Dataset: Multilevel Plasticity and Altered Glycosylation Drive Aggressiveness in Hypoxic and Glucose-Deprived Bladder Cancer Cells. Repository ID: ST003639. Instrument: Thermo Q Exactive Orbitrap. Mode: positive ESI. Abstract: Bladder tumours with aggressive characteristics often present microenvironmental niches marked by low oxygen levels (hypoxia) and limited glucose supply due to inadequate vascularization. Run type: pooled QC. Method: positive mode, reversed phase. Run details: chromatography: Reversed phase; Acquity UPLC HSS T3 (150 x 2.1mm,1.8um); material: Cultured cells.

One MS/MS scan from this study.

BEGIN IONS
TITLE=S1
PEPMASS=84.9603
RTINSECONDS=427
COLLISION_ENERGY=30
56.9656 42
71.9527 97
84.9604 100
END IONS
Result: Reads as inorganic or metal-containing ion. A better scan would help confirm this. Estimated probability 0.78.
